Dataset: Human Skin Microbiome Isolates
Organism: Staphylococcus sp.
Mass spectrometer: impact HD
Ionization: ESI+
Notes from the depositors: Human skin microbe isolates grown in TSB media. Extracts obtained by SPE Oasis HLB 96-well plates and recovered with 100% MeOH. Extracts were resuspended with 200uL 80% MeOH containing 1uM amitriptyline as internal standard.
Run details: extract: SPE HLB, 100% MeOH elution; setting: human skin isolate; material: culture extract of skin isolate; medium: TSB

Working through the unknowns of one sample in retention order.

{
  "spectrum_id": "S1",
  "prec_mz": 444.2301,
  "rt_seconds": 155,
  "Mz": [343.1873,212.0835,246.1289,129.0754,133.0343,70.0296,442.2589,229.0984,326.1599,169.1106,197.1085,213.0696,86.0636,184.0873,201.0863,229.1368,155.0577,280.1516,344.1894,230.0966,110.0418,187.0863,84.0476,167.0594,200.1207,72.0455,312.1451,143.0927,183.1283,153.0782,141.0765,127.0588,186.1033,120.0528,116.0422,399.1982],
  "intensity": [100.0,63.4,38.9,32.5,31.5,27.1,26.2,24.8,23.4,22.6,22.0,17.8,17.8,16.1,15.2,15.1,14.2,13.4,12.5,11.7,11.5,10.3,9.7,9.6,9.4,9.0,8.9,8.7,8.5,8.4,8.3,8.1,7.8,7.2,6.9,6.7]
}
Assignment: Fragments with one fitting formula: 143.0927 C5H11N4O+, 141.0765 C5H9N4O+.

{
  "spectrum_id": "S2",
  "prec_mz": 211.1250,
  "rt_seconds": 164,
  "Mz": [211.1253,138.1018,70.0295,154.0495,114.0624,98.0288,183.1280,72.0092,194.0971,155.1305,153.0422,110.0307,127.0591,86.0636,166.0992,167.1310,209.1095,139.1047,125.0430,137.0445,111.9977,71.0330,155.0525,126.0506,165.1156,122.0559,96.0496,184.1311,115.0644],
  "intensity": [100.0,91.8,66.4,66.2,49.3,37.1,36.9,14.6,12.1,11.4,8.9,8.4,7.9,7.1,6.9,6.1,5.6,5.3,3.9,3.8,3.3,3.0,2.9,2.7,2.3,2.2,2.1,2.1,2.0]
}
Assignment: Precursor loses NH3 to 194.0971.

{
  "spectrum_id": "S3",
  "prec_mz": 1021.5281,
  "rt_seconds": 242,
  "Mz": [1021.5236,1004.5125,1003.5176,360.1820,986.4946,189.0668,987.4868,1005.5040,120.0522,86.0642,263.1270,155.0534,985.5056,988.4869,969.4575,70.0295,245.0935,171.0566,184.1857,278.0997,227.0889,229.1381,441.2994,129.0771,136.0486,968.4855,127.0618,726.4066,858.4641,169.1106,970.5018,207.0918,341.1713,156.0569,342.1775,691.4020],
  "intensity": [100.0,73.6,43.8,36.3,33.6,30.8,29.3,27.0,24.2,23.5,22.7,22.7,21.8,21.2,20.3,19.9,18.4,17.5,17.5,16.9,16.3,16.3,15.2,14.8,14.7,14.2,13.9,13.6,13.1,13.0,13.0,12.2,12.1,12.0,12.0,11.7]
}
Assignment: Precursor loses H2O to 1003.5176, 2 H2O to 985.5056.

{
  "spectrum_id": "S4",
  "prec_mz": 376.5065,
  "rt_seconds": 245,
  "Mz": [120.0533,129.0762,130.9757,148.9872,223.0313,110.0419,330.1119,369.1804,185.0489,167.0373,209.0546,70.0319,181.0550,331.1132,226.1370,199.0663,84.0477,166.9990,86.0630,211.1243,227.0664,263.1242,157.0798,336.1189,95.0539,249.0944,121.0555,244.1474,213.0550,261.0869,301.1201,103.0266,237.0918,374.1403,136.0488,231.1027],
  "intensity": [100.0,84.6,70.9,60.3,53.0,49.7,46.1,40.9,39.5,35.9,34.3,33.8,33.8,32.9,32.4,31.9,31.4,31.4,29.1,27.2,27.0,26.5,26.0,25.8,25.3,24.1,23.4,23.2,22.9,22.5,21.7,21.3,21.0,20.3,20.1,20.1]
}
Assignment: Likely inorganic or metal-containing ion. A better scan would help confirm this. Confidence 0.71.

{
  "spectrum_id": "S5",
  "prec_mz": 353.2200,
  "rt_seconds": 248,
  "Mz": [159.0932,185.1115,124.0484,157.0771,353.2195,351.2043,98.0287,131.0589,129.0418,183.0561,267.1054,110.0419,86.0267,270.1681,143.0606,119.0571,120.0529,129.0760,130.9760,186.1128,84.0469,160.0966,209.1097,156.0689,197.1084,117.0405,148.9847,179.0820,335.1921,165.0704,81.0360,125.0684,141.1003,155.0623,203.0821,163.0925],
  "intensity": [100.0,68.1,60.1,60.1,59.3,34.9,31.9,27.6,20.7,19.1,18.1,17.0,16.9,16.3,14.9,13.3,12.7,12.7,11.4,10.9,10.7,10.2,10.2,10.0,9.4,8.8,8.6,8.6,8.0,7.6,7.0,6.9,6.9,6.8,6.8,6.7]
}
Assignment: Fragments with one fitting formula: 143.0606 C9H7N2+.

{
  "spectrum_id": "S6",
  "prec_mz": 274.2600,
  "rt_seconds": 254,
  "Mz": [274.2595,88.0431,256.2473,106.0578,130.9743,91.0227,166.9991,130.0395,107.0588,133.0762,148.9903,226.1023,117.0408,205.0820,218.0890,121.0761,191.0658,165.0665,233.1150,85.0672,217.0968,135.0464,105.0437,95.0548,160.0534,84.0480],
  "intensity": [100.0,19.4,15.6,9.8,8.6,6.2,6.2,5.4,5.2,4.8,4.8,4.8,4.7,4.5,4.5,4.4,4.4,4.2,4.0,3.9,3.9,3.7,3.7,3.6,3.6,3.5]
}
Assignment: Unassigned.

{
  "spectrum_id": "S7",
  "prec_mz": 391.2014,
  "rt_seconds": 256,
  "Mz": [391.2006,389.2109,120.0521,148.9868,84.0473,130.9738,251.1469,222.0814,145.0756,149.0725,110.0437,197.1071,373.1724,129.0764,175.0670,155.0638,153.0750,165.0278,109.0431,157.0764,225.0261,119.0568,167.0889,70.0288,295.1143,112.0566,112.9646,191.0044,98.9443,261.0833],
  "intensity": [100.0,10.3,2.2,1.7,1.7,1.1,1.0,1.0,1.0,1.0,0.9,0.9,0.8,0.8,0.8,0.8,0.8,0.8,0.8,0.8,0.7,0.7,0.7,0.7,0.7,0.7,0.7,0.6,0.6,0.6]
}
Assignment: Fragments with one fitting formula: 157.0764 C10H9N2+, 145.0756 C9H9N2+, 70.0288 C3H4NO+.

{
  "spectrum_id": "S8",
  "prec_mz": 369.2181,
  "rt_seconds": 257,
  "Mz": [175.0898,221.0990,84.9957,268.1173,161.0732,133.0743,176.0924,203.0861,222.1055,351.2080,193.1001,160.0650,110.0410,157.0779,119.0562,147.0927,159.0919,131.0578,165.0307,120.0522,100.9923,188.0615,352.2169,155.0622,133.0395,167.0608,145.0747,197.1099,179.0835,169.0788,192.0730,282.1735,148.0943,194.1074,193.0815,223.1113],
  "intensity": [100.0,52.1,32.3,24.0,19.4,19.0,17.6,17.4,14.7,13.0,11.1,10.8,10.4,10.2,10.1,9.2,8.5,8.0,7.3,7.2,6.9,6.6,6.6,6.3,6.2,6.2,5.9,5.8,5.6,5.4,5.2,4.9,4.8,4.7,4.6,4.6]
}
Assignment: Precursor loses H2O to 351.2080. Fragments with one fitting formula: 167.0608 C11H7N2+, 159.0919 C10H11N2+.

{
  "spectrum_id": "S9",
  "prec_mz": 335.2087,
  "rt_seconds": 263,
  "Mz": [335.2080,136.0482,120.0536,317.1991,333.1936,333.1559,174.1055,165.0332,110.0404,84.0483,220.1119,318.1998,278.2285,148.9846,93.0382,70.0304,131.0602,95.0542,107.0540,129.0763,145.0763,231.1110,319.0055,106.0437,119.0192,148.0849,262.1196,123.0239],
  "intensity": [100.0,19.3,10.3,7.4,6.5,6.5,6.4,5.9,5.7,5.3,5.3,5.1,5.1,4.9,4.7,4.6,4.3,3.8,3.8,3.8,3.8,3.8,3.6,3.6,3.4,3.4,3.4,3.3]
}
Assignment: Fragments with one fitting formula: 145.0763 C9H9N2+, 131.0602 C8H7N2+.

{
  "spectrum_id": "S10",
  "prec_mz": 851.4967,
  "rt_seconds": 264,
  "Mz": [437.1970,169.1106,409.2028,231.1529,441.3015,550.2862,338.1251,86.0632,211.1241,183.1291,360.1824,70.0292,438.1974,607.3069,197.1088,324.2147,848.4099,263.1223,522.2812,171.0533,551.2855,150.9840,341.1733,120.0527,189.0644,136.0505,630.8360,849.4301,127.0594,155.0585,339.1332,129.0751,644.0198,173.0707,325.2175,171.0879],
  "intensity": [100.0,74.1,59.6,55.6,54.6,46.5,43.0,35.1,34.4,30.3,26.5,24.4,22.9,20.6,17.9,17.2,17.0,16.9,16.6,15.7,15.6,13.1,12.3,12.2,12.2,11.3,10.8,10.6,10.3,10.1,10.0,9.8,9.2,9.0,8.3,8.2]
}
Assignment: Fragments with one fitting formula: 171.0879 C6H11N4O2+, 70.0292 C3H4NO+.

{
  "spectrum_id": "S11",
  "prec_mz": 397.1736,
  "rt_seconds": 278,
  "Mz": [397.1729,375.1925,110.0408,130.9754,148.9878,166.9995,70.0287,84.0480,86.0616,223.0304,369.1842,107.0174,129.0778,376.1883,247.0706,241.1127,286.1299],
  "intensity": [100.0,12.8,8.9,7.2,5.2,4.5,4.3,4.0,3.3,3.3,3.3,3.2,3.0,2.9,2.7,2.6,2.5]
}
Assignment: Tentative composition C20H26N2NaO5+. A better scan would help confirm this.

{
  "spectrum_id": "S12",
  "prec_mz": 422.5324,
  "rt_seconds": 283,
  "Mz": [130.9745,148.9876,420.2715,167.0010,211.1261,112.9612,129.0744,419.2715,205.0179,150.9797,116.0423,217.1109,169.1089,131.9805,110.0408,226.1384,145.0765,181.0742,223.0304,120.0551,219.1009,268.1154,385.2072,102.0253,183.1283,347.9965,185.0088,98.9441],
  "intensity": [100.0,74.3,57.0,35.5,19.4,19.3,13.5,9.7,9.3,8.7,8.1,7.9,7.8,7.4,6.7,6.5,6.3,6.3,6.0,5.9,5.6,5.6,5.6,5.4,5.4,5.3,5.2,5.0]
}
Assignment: Likely inorganic or metal-containing ion. Confidence 0.80.

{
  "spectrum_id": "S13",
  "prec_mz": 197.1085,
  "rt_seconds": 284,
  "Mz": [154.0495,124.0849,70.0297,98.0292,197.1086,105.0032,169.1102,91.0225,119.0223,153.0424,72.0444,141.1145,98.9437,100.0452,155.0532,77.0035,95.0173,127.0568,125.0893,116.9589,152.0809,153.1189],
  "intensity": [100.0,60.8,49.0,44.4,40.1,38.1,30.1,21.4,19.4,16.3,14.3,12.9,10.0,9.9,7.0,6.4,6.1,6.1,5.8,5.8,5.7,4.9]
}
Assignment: Not annotated.

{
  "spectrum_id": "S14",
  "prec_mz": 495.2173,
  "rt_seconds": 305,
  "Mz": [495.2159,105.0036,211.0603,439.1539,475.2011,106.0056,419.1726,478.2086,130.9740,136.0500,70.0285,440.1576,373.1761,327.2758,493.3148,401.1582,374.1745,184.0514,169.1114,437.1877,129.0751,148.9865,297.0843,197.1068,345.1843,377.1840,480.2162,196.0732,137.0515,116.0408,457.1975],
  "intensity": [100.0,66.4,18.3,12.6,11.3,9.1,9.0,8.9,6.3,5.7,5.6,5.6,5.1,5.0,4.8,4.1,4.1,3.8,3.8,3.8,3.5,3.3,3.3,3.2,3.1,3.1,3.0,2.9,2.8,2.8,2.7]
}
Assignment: Precursor loses C4H8 to 439.1539. Fragments with one fitting formula: 70.0285 C3H4NO+.

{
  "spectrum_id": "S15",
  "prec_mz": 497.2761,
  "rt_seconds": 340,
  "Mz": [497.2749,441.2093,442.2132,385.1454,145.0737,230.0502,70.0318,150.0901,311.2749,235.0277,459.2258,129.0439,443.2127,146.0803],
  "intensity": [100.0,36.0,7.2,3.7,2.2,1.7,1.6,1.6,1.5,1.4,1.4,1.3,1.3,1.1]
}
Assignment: Tentative composition C26H34N8NaO+. A better scan would help confirm this.

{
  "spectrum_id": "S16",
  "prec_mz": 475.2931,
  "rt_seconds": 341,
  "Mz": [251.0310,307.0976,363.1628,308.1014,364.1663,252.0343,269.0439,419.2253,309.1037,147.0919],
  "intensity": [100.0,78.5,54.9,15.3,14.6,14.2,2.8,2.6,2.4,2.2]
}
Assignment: Tentative composition C26H35N8O+. Another ion of the same compound would help confirm this. Much of the strong signal is not assigned to this ion.
